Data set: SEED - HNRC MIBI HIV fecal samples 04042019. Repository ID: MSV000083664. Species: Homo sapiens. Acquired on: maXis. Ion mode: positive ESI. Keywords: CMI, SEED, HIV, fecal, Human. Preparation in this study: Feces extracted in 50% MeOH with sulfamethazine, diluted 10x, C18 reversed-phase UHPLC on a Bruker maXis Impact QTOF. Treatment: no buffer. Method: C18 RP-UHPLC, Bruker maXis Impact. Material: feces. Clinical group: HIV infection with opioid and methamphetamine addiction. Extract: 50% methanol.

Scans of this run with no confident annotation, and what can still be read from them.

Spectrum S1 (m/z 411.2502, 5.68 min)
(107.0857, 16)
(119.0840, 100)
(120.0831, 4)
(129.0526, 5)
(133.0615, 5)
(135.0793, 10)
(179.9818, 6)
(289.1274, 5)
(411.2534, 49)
Tentatively 3,12-Diketocholanic acid, CC(CCC(=O)O)C1CCC2C3CCC4CC(=O)CCC4(C)C3CC(=O)C12C (C24H36O4, [M+Na]+). A better scan would help confirm this. Estimated probability 0.52.
Chance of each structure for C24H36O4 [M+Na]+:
- 3,12-Diketocholanic acid, CC(CCC(=O)O)C1CCC2C3CCC4CC(=O)CCC4(C)C3CC(=O)C12C (52%)
- 3,7-Diketocholanic acid, CC(CCC(=O)O)C1CCC2C3C(=O)CC4CC(=O)CCC4(C)C3CCC12C (9%)
- 3,6-Diketocholanic acid, CC(CCC(=O)O)C1CCC2C3CC(=O)C4CC(=O)CCC4(C)C3CCC12C (7%)
- something else (32%)

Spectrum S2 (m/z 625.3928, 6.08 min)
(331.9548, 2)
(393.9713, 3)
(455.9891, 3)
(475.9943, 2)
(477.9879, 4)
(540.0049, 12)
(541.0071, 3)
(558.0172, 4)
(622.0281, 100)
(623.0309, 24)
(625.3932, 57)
Best ion formula, uncertain: C34H57O10+. The call may need more than this one scan. Much of the strong signal is not assigned to this ion.

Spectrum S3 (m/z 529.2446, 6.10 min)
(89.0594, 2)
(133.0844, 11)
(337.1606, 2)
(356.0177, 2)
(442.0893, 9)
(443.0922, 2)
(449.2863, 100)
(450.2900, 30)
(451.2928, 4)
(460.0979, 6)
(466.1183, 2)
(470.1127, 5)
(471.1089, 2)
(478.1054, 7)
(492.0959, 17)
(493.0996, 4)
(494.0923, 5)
Mass differences fit SO3 to 449.2863. Ion C24H42NaO9S+, likely [M+Na]+ of C24H42O9S; structure open. Another ion of the same compound would help confirm this. Estimated probability 0.71.

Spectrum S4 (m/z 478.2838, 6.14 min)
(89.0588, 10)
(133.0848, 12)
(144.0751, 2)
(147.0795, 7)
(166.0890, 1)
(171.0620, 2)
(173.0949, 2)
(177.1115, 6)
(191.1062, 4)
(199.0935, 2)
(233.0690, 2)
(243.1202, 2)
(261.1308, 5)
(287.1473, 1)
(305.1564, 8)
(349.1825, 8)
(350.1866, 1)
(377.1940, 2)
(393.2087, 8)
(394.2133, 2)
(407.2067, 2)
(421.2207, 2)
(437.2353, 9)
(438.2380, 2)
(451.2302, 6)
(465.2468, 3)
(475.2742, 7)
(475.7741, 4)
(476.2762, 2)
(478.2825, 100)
By mass alone: 144.0751 C5H10N3O2+, 89.0588 C4H9O2+. Possible markers: 89.0588 (polyethylene glycol unit). Formula: undetermined. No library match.

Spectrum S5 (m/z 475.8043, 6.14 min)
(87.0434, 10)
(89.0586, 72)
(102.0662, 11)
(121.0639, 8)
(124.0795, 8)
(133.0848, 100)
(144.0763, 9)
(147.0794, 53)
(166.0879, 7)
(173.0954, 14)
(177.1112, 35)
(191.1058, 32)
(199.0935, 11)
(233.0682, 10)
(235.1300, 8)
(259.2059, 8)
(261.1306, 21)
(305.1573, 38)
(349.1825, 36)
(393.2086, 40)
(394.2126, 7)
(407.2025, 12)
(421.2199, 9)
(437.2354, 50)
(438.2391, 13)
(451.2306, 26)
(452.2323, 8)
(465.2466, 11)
By mass alone: 89.0586 C4H9O2+, 87.0434 C4H7O2+. Possible markers: 89.0586 (polyethylene glycol unit). Formula: undetermined. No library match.

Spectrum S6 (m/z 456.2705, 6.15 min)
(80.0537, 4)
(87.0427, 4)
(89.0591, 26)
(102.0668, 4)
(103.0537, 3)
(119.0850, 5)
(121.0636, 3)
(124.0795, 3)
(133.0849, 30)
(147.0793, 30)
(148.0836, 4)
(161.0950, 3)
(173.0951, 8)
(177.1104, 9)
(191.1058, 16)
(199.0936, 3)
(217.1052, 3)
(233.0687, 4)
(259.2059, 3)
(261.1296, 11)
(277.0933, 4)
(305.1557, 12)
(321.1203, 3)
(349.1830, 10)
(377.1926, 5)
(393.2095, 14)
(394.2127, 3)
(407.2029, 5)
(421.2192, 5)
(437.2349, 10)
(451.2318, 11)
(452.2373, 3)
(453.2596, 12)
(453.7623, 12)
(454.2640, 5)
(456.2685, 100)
By mass alone: 119.0850 C9H11+, 103.0537 C8H7+, 89.0591 C4H9O2+, 87.0427 C4H7O2+. Possible markers: 89.0591 (polyethylene glycol unit). Formula: undetermined. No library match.

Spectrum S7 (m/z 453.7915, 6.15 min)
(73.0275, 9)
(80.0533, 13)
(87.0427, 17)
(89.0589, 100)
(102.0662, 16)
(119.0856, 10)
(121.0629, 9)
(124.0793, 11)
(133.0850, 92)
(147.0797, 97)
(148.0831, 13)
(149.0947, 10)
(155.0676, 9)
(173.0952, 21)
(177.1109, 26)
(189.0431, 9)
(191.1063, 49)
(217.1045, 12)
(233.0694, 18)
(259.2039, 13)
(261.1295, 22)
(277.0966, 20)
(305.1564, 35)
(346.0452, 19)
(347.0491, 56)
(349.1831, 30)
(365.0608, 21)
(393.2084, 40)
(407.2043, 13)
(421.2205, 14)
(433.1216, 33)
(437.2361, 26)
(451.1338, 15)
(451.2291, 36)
By mass alone: 119.0856 C9H11+, 89.0589 C4H9O2+, 87.0427 C4H7O2+, 73.0275 C3H5O2+. Possible markers: 89.0589 (polyethylene glycol unit). Formula: undetermined. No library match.

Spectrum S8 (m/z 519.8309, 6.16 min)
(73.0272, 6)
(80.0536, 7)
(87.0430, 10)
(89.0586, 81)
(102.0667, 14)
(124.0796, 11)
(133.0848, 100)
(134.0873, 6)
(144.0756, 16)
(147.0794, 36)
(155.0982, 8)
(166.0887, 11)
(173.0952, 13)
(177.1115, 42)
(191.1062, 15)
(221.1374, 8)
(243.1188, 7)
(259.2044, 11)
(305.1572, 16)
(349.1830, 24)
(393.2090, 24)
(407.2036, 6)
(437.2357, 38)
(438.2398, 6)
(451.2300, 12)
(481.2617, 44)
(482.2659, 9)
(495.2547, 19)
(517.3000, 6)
By mass alone: 89.0586 C4H9O2+, 87.0430 C4H7O2+, 73.0272 C3H5O2+. Possible markers: 89.0586 (polyethylene glycol unit). Formula: undetermined. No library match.

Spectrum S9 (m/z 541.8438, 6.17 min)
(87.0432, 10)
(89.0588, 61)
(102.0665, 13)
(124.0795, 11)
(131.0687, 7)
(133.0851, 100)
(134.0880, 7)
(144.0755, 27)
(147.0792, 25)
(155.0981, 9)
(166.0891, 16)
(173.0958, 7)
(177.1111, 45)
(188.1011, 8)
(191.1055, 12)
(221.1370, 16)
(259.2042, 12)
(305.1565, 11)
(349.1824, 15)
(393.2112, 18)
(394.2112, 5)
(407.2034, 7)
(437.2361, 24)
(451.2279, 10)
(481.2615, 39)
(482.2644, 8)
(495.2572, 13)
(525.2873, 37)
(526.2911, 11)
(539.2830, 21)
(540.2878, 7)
By mass alone: 144.0755 C5H10N3O2+, 133.0851 C6H13O3+, 89.0588 C4H9O2+, 87.0432 C4H7O2+. Possible markers: 133.0851 (polyethylene glycol unit), 89.0588 (polyethylene glycol unit). Formula: undetermined. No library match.

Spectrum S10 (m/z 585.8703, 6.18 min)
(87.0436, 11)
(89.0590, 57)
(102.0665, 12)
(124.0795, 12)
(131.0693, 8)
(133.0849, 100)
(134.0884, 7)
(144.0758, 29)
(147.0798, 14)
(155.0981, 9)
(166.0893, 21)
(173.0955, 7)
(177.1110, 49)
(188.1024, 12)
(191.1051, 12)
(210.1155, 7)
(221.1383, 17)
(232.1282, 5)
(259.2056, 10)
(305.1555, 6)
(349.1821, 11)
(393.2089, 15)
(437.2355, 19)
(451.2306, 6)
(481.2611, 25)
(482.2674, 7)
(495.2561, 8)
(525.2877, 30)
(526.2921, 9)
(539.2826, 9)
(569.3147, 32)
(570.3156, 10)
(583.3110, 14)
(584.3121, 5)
By mass alone: 89.0590 C4H9O2+, 87.0436 C4H7O2+. Possible markers: 89.0590 (polyethylene glycol unit). Formula: undetermined. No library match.

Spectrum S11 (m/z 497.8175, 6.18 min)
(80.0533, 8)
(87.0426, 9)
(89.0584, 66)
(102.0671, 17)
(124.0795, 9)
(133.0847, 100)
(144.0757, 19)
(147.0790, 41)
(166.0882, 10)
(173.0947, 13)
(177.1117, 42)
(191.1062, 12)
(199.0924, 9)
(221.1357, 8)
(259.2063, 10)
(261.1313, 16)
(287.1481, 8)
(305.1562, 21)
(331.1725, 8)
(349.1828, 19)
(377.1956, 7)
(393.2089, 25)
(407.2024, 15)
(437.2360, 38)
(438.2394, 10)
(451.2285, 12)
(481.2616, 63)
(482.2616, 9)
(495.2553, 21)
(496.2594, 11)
By mass alone: 89.0584 C4H9O2+, 87.0426 C4H7O2+. Possible markers: 89.0584 (polyethylene glycol unit). Formula: undetermined. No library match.

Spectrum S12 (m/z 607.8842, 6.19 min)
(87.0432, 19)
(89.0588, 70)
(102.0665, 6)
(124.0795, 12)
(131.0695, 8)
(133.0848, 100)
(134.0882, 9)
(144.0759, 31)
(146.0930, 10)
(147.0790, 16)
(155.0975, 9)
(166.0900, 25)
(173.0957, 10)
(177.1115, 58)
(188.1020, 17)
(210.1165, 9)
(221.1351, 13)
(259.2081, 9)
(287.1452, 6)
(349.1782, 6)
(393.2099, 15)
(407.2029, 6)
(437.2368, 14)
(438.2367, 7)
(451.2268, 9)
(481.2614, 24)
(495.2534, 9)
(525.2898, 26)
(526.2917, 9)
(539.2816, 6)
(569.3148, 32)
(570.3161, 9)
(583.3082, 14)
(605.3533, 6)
By mass alone: 131.0695 C6H11O3+, 89.0588 C4H9O2+, 87.0432 C4H7O2+. Possible markers: 89.0588 (polyethylene glycol unit). Formula: undetermined. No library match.

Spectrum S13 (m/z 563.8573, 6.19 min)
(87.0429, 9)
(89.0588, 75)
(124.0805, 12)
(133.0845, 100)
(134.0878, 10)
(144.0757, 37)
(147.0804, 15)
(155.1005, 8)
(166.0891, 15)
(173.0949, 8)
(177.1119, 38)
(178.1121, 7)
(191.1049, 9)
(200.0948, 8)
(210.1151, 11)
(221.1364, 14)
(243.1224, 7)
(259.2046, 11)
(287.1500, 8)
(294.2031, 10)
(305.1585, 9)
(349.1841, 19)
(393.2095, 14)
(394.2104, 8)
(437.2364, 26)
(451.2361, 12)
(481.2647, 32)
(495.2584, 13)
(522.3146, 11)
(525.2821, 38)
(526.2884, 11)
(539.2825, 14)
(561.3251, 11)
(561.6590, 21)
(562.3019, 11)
By mass alone: 89.0588 C4H9O2+, 87.0429 C4H7O2+. Possible markers: 89.0588 (polyethylene glycol unit). Formula: undetermined. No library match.

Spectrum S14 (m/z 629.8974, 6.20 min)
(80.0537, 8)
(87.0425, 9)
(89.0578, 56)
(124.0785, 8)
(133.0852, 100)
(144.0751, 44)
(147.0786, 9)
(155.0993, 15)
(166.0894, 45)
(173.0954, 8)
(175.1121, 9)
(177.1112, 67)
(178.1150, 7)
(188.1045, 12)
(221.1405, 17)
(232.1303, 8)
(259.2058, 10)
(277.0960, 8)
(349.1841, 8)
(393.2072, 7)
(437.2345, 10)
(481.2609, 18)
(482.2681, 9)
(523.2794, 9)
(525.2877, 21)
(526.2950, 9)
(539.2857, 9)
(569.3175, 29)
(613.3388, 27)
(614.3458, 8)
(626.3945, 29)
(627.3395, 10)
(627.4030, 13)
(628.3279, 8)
By mass alone: 144.0751 C5H10N3O2+, 133.0852 C6H13O3+, 87.0425 C4H7O2+. Possible markers: 133.0852 (polyethylene glycol unit). Formula: undetermined. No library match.

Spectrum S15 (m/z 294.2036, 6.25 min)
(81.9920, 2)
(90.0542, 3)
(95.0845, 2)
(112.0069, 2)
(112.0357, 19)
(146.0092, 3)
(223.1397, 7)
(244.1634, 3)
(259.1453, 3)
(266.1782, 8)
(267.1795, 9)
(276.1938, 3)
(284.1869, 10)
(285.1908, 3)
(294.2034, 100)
Fragment formulas: 112.0357 C3H7NNaO2+, 95.0845 C7H11+, 90.0542 C3H8NO2+. [M+Na]+ of C15H29NO3; probably N-Dodecanoyl-N-methylglycine, CCCCCCCCCCCC(=O)N(C)CC(=O)O or a near isomer.

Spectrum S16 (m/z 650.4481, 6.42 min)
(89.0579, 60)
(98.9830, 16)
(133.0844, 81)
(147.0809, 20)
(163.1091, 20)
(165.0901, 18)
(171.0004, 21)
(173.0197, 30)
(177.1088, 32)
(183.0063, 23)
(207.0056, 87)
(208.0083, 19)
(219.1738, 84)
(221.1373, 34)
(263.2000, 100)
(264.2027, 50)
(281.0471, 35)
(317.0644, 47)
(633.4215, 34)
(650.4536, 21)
Fragments: 281.0471 C9H13O10+, 263.2000 C17H27O2+, 219.1738 C15H23O+, 133.0844 C6H13O3+. Best ion formula, uncertain: C33H64NO11+. Estimated probability 0.80.
